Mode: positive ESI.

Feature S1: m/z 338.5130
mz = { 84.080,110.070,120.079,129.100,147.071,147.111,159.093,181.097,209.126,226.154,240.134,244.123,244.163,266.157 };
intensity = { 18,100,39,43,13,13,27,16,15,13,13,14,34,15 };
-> By mass alone: 84.080 C5H10N+. No confident formula. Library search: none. Eluted at 2.7 min.

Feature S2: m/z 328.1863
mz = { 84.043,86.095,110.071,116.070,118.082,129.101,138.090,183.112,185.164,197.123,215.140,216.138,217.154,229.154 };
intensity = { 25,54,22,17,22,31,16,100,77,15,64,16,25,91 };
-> Peaks explained: 229.154 C11H21N2O3+, 185.164 C10H21N2O+, 183.112 C9H15N2O2+, 86.095 C5H12N+. Best ion formula, uncertain: C15H26N3O5+. Eluted at 2.8 min.

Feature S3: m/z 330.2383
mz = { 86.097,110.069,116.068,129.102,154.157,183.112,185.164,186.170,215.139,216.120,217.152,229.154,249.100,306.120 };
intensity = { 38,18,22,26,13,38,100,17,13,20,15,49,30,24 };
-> Fragments: 229.154 C11H21N2O3+, 185.164 C10H21N2O+, 86.097 C5H12N+. Best ion formula, uncertain: C16H32N3O4+. Eluted at 2.8 min.
Possible structures for C16H31N3O4 [M+H]+ (probability): 14% Leu-Val-Val, CC(C)CC(N)C(=O)NC(C(=O)NC(C(=O)O)C(C)C)C(C)C | 8% Ile-Val-Val, CCC(C)C(N)C(=O)NC(C(=O)NC(C(=O)O)C(C)C)C(C)C | 5% Val-Ile-Val, CCC(C)C(NC(=O)C(N)C(C)C)C(=O)NC(C(=O)O)C(C)C | 3% CC(C)CC(NC(=O)C(NC(=O)OC(C)(C)C)C(C)C)C(N)=O | 70% none of these

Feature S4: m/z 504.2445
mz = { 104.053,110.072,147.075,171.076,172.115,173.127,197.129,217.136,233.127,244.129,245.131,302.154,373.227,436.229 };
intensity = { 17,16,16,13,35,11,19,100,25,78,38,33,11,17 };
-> Best ion formula, uncertain: C24H34N5O7+. This spectrum alone may not be enough to confirm it. Eluted at 3.0 min.
Possible structures for C24H33N5O7 [M+H]+ (probability): 11% NC(=O)CCC(NC(=O)C1CCCN1C(=O)C(Cc1ccc(O)cc1)NC(=O)C1CCCN1)C(=O)O (in silico) | 89% none of these

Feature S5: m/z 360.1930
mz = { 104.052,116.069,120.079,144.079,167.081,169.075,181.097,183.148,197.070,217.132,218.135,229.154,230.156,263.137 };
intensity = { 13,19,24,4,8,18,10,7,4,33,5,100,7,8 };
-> Main product ions: 229.154 C11H21N2O3+, 217.132 C13H17N2O+, 120.079 C8H10N+, 116.069 C5H10NO2+. C16H30N3O4S+; most likely C16H29N3O4S as [M+H]+. No structure assigned. Eluted at 3.1 min.
Possible structures for C16H29N3O4S [M+H]+ (probability): 26% Met-Pro-Ile, CCC(C)C(NC(=O)C1CCCN1C(=O)C(N)CCSC)C(=O)O | 21% Met-Pro-Leu, CSCCC(N)C(=O)N1CCCC1C(=O)NC(CC(C)C)C(=O)O | 53% none of these

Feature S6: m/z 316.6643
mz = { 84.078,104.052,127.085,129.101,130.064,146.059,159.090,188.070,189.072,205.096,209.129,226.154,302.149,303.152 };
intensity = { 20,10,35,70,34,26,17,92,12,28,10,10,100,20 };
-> No confident formula. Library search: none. Eluted at 3.2 min.

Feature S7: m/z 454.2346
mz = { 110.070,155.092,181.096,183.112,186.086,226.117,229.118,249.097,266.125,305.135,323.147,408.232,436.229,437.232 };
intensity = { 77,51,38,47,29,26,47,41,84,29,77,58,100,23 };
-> No confident formula. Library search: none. Eluted at 3.1 min.

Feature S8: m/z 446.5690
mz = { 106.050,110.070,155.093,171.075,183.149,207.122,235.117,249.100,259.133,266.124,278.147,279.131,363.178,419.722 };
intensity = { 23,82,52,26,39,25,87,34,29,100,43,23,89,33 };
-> By mass alone: 106.050 C3H8NO3+. No confident formula. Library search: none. Eluted at 2.9 min.

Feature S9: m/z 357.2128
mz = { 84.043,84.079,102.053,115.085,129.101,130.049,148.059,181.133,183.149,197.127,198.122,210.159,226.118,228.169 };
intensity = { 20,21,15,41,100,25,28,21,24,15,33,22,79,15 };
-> Neutral losses: C5H7NO3 to 228.169. Peaks explained: 226.118 C10H16N3O3+, 198.122 C9H16N3O2+, 148.059 C5H10NO4+, 130.049 C5H8NO3+, 129.101 C6H13N2O+, 115.085 C5H11N2O+. C16H29N4O5+; most likely C16H28N4O5 as [M+H]+. No structure assigned. Eluted at 2.8 min.
Possible structures for C16H28N4O5 [M+H]+ (probability): 16% Pro-Gln-Ile, CCC(C)C(NC(=O)C(CCC(N)=O)NC(=O)C1CCCN1)C(=O)O | 84% none of these

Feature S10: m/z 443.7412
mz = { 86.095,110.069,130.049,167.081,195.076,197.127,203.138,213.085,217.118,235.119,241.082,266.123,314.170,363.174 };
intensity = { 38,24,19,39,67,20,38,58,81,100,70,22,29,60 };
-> By mass alone: 86.095 C5H12N+. No confident formula. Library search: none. Eluted at 2.7 min.

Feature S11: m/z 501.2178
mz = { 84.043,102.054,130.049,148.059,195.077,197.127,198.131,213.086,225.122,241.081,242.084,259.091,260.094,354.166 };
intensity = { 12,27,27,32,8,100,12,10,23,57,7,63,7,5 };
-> C21H33N4O10+; most likely C21H32N4O10 as [M+H]+. No structure assigned. Likely class: Polypeptides. Eluted at 2.9 min.
Possible structures for C21H32N4O10 [M+H]+ (probability): 8% CC(C)CC(NC(=O)C1CCC(=O)N1)C(=O)NC(CCC(=O)O)C(=O)NC(CCC(=O)O)C(=O)O (in silico) | 7% CCC(C)C(NC(=O)C1CCC(=O)N1)C(=O)NC(CCC(=O)O)C(=O)NC(CCC(=O)O)C(=O)O (in silico) | 85% none of these

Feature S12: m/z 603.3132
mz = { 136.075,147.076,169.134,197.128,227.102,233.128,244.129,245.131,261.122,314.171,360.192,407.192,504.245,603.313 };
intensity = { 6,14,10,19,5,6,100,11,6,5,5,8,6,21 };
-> [M+H]+ of C29H42N6O8; probably CC(C)C(N)C(=O)N1CCCC1C(=O)NC(Cc1ccc(O)cc1)C(=O)N1CCCC1C(=O)NC(CCC(N)=O)C(=O)O or a near isomer. Likely class: Polypeptides. Eluted at 2.8 min.
Possible structures for C29H42N6O8 [M+H]+ (probability): 80% CC(C)C(N)C(=O)N1CCCC1C(=O)NC(Cc1ccc(O)cc1)C(=O)N1CCCC1C(=O)NC(CCC(N)=O)C(=O)O | 20% none of these

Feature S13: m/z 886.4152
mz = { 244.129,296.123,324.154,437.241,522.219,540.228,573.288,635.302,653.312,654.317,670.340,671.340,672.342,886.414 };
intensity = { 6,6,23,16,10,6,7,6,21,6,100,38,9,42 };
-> C37H60N9O16+; most likely C37H59N9O16 as [M+H]+. No structure assigned. Eluted at 3.1 min.

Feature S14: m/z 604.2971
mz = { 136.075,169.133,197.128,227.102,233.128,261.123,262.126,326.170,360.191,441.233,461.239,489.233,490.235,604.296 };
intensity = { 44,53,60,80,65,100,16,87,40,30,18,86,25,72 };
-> [M+H]+ of C29H41N5O9; probably beta-casochemotide-1, CC(C)C(NC(=O)C1CCCN1C(=O)C(N)Cc1ccc(O)cc1)C(=O)NC(CCC(=O)O)C(=O)N1CCCC1C(=O)O or a near isomer. Likely class: Polypeptides. Eluted at 3.2 min.
Possible structures for C29H41N5O9 [M+H]+ (probability): 74% beta-casochemotide-1, CC(C)C(NC(=O)C1CCCN1C(=O)C(N)Cc1ccc(O)cc1)C(=O)NC(CCC(=O)O)C(=O)N1CCCC1C(=O)O | 26% none of these

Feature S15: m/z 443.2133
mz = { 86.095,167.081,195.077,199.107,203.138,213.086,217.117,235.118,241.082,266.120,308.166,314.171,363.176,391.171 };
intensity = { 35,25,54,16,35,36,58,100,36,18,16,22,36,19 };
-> Neutral losses: C5H7NO3 to 314.171. Best ion formula, uncertain: C19H31N4O8+. Eluted at 2.7 min.

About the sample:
Organism: Staphylococcus aureus
MS platform: impact
Sample: time: 3.5 h; strain: LAC; medium: CA-MHB; method: positive polarity, MS2
Dataset: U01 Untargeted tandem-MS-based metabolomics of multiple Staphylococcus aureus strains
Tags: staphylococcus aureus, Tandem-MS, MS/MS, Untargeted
